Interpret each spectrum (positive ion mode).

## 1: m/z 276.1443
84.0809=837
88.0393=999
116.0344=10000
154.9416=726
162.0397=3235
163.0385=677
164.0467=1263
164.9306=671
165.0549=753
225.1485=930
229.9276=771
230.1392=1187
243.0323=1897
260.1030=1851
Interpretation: Tentative composition C12H22NO6+. Likely class: Carboxylic acids and derivatives. Elutes at 1.7 min.
Peaks: 230.1392 C11H20NO4+ loss of CH2O2; 165.0549 C9H9O3+ loss of C3H13NO3; 164.0467 C9H8O3+•; 163.0385 C9H7O3+ loss of C3H15NO3; 162.0397 C5H8NO5+ loss of C7H14O; 116.0344 C4H6NO3+ loss of C8H16O3; 88.0393 C3H6NO2+ loss of C9H16O4; 84.0809 C5H10N+ loss of C7H12O6

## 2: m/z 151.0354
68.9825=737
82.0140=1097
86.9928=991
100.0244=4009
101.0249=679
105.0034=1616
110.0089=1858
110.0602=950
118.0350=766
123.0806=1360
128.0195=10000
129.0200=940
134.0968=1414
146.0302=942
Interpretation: Probably not a sample metabolite as such: magnesium adduct ion, MgC5H7N2O2+. Elutes at 1.7 min.

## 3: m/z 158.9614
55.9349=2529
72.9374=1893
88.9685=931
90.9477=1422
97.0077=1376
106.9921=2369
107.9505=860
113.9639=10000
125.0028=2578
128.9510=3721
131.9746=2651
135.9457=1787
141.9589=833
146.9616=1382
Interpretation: Likely inorganic or metal-containing ion. Elutes at 1.7 min.

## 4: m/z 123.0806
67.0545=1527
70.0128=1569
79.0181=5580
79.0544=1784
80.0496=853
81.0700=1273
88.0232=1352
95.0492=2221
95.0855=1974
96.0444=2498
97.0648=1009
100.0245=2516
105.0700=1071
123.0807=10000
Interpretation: C8H11O+; most likely C8H10O as [M+H]+. No structure assigned. Elutes at 1.7 min.
Peaks: 123.0807 precursor; 105.0700 C8H9+ loss of H2O; 97.0648 C6H9O+ loss of C2H2; 95.0855 C7H11+ loss of CO; 95.0492 C6H7O+ loss of C2H4; 81.0700 C6H9+ loss of C2H2O; 79.0544 C6H7+ loss of C2H4O; 79.0181 C5H3O+ loss of C3H8; 67.0545 C5H7+ loss of C3H4O
Chance of each structure for C8H10O [M+H]+: 1-Phenylethanol, CC(O)c1ccccc1, p=0.12; 2-Phenylethanol, OCCc1ccccc1, p=0.05; 2-Methylbenzyl alcohol, Cc1ccccc1CO, p=0.05; other, p=0.78

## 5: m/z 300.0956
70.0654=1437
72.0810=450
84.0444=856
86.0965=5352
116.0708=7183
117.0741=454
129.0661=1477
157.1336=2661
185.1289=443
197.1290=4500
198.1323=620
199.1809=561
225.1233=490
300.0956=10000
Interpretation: Fragments with one fitting formula: 129.0661 C5H9N2O2+, 116.0708 C5H10NO2+, 86.0965 C5H12N+, 84.0444 C4H6NO+, 72.0810 C4H10N+, 70.0654 C4H8N+. Commonly read as 86.0965 (leucine or isoleucine immonium), 70.0654 (proline immonium), though other structures fit. No confident formula. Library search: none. Elutes at 1.7 min.

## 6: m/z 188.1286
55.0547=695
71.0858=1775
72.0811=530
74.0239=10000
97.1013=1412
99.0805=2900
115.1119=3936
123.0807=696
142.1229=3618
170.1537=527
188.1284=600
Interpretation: Tentatively 2-amino-4-oxononanoic acid, CCCCCC(=O)CC(N)C(=O)O (C9H17NO3, [M+H]+). Likely class: Carboxylic acids and derivatives. Elutes at 1.7 min.
Peaks: 188.1284 precursor; 142.1229 C8H16NO+ loss of CH2O2; 123.0807 C8H11O+ loss of CH7NO2; 115.1119 C7H15O+ loss of C2H3NO2; 99.0805 C6H11O+ loss of C3H7NO2; 97.1013 C7H13+ loss of C2H5NO3; 74.0239 C2H4NO2+ loss of C7H14O; 72.0811 C4H10N+ loss of C5H8O3; 71.0858 C5H11+ loss of C4H7NO3; 55.0547 C4H7+ loss of C5H11NO3
Chance of each structure for C9H17NO3 [M+H]+: 2-amino-4-oxononanoic acid, CCCCCC(=O)CC(N)C(=O)O, p=0.70; other, p=0.30

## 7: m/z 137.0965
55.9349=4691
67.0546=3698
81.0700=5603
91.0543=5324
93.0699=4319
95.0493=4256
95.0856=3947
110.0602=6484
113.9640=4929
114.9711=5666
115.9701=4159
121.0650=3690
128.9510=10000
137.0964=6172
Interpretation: Ion formula C9H13O+; adduct and structure open. Elutes at 1.7 min.

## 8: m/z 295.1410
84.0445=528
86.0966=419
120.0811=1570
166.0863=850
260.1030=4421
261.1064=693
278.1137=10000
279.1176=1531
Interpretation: C13H19N4O4+; most likely C13H15N3O4 as [M+NH4]+. No structure assigned. Elutes at 1.8 min.
Peaks: 278.1137 C13H16N3O4+ loss of NH3; 260.1030 C13H14N3O3+ loss of H2O + NH3; 166.0863 C9H12NO2+ loss of C4H7N3O2; 120.0811 C8H10N+ loss of C5H9N3O4; 86.0966 C5H12N+; 84.0445 C4H6NO+

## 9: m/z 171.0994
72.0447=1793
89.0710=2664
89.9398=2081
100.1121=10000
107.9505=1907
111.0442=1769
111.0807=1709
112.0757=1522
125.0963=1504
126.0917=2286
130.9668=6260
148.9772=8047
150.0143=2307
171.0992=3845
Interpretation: Ion formula C7H16NaO3+; adduct and structure open. This ion alone may not settle the call. Much of the strong signal is not assigned to this ion. Elutes at 1.8 min.

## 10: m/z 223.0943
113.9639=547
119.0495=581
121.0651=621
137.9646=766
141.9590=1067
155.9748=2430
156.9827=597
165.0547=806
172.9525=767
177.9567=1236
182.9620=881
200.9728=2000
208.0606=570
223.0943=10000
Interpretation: Tentative composition C10H16NaO4+. This scan alone may not settle the call. Elutes at 1.8 min.

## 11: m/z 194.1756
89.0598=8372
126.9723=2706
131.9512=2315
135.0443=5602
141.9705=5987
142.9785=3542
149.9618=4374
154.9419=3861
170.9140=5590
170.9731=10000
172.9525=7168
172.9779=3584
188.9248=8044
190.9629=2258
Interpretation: No confident formula. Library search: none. Elutes at 1.8 min.

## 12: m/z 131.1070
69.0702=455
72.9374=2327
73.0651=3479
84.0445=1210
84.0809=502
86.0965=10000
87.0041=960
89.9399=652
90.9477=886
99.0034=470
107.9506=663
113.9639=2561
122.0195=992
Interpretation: Fragments with one fitting formula: 86.0965 C5H12N+, 84.0809 C5H10N+, 73.0651 C4H9O+. Commonly read as 86.0965 (leucine or isoleucine immonium), though other structures fit. No confident formula. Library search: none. Elutes at 1.8 min.

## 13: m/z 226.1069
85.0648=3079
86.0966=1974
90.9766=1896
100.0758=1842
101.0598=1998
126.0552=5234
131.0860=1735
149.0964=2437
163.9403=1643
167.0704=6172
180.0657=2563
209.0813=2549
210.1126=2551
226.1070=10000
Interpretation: C11H16NO4+; most likely C11H15NO4 as [M+H]+. No structure assigned. Elutes at 1.8 min.
Peaks: 226.1070 precursor; 209.0813 C11H13O4+ loss of NH3; 180.0657 C9H10NO3+ loss of C2H6O; 167.0704 C9H11O3+ loss of C2H5NO; 149.0964 C10H13O+ loss of CH3NO3; 131.0860 C10H11+ loss of CH5NO4; 126.0552 C6H8NO2+ loss of C5H8O2; 101.0598 C5H9O2+ loss of C6H7NO2; 100.0758 C5H10NO+ loss of C6H6O3; 86.0966 C5H12N+ loss of C6H4O4; 85.0648 C5H9O+ loss of C6H7NO3

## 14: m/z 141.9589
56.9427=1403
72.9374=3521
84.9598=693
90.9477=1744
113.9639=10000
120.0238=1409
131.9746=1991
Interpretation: Likely inorganic or metal-containing ion. Elutes at 1.8 min.

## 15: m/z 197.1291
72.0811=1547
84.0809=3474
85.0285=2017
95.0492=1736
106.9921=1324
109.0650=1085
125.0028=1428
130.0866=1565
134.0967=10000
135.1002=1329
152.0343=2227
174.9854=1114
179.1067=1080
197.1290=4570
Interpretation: Tentative composition C10H17N2O2+. Elutes at 1.8 min.
Peaks: 197.1290 precursor; 134.0967 C9H12N+ loss of CH5NO2; 130.0866 C6H12NO2+ loss of C4H5N; 109.0650 C7H9O+ loss of C3H8N2O; 95.0492 C6H7O+ loss of C4H10N2O; 85.0285 C4H5O2+ loss of C6H12N2; 84.0809 C5H10N+ loss of C5H7NO2; 72.0811 C4H10N+ loss of C6H7NO2

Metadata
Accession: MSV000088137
